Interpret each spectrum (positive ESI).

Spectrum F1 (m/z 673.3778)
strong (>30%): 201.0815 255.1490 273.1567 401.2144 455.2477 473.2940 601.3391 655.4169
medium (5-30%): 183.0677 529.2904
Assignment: Ion C34H57O13+, likely [M+H]+ of C34H56O13; structure open. A better scan would help confirm this. RT 9.7 min.
Annotated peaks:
- 401.2144 C20H33O8+
- 455.2477 C20H39O11+
- 473.2940 C21H45O11+
- 601.3391 C34H49O9+ (H8O4 lost)

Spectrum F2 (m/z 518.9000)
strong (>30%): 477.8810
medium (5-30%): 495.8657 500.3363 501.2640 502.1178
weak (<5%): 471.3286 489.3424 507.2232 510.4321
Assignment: Reads as inorganic or metal-containing ion. A better scan would help confirm this. RT 6.8 min.

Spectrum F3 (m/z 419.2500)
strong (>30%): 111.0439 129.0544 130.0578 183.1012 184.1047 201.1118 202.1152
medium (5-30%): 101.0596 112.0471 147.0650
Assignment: Small ions: 129.0544 C6H9O3+, 111.0439 C6H7O2+, 101.0596 C5H9O2+. RT 9.5 min.

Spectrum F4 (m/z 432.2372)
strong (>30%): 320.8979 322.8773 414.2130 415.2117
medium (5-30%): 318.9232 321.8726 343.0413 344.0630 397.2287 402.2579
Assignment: Best ion formula, uncertain: C24H34NO6+. Much of the strong signal is not assigned to this ion. RT 7.0 min.

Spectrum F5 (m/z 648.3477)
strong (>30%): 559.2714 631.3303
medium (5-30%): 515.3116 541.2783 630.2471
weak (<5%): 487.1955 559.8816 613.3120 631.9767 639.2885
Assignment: Composition C33H50N3O10+; not identified further. A better scan would help confirm this. RT 9.0 min.

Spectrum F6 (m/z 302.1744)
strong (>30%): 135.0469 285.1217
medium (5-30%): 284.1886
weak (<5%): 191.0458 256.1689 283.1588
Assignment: Composition C18H24NO3+; not identified further. A better scan would help confirm this. Much of the strong signal is not assigned to this ion. RT 9.7 min.

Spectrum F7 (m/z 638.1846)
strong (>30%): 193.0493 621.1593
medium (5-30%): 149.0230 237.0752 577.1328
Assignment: Ion C32H32NO13+, likely [M+NH4]+ of C32H28O13; structure open. RT 10.3 min.
Annotated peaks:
- 149.0230 C8H5O3+
- 193.0493 C10H9O4+
- 237.0752 C12H13O5+
- 577.1328 C30H25O12+ (C2H7NO lost)
- 621.1593 C32H29O13+ (NH3 lost)
Ranked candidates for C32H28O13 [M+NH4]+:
- O=C1OCCOCCOC(=O)c2ccc(cc2)C(=O)OCCOC(=O)c2ccc(cc2)C(=O)OCCOC(=O)c2ccc1cc2: 0.49
- none of these: 0.51

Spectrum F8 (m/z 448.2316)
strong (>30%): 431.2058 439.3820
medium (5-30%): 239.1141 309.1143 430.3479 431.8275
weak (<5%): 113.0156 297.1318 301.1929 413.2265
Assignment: Best ion formula, uncertain: C24H34NO7+. RT 10.1 min.
Annotated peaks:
- 239.1141 C12H17NO4+•
- 431.2058 C24H31O7+ (NH3 lost)
Ranked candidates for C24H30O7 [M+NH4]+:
- Kadsulignan N, COc1cc2c(c(OC)c1OC)-c1c(cc(OC)c(OC)c1OC)C1OC2C(C)C1C: 0.08
- Schisanlignone A, COc1cc2c(c(OC)c1OC)-c1c(cc(OC)c(OC)c1OC)C(=O)C(C)C(C)C2: 0.05
- none of these: 0.87

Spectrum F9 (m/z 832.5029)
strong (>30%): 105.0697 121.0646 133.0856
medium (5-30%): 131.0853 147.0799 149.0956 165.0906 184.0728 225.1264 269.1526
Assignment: Ion C42H74NO15+, likely [M+NH4]+ of C42H70O15; structure open. RT 10.1 min.
Annotated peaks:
- 105.0697 C8H9+
- 121.0646 C8H9O+
- 131.0853 C10H11+
- 133.0856 C6H13O3+
- 147.0799 C10H11O+
- 149.0956 C10H13O+
- 165.0906 C10H13O2+
- 184.0728 C9H12O4+•
- 225.1264 C16H17O+
- 269.1526 C18H21O2+
Ranked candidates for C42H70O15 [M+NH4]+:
- OCCOCCOCCOCCOCCOCCOCCOCCOCCOCCOCCOCCOCCOCCOc1ccc(CCc2ccccc2)cc1 (in silico): 0.13
- CC(c1ccccc1)c1ccc(OCCOCCOCCOCCOCCOCCOCCOCCOCCOCCOCCOCCOCCOCCO)cc1 (in silico): 0.04
- none of these: 0.83

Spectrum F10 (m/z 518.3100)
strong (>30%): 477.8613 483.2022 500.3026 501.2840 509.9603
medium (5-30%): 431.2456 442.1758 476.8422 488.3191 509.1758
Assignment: Neutral losses: NH3 to 501.2840. RT 7.9 min.

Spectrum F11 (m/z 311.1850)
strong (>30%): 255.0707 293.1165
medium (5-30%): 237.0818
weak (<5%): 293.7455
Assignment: Best ion formula, uncertain: C17H27O5+. A better scan would help confirm this. Much of the strong signal is not assigned to this ion. RT 9.4 min.

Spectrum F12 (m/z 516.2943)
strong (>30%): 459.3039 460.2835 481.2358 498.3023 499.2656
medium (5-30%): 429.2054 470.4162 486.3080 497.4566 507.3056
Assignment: Best ion formula, uncertain: C29H42NO7+. Much of the strong signal is not assigned to this ion. RT 9.1 min.

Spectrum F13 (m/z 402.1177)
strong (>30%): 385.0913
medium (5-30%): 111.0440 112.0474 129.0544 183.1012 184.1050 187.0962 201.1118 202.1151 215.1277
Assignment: Ion C20H20NO8+, likely [M+NH4]+ of C20H16O8; structure open. RT 10.5 min.
Annotated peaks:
- 111.0440 C6H7O2+
- 129.0544 C6H9O3+
- 183.1012 C10H15O3+
- 385.0913 C20H17O8+ (NH3 lost)
Ranked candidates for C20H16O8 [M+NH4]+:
- O=C1OCCOC(=O)c2ccc(cc2)C(=O)OCCOC(=O)c2ccc1cc2: 0.44
- O=C1OCCOC(=O)c2cccc(c2)C(=O)OCCOC(=O)c2cccc1c2: 0.16
- none of these: 0.40

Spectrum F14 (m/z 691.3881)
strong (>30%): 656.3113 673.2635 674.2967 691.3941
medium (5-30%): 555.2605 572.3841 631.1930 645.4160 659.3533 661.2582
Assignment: Best ion formula, uncertain: C34H59O14+. Another ion of the same compound would help confirm this. Much of the strong signal is not assigned to this ion. RT 9.3 min.

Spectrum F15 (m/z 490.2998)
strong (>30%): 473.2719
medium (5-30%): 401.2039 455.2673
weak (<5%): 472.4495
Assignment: Ion C24H44NO9+, likely [M+NH4]+ of C24H40O9; structure open. A better scan would help confirm this. RT 10.5 min.
Annotated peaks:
- 401.2039 C19H31NO8+•
- 473.2719 C24H41O9+ (NH3 lost)

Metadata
Species: Homo sapiens
MS platform: LTQ Orbitrap Velos
Preparation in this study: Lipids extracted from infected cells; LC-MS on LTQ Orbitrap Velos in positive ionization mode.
Sample metadata: method: lipidomics, positive ionization, LTQ Orbitrap Velos; treatment: icSARS-CoV delta ORF6 mutant infection; material: cells; strain: 2B4; time: 48 h post-infection; dose: MOI 5
Study: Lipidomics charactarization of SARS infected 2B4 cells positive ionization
Keywords: proteomics
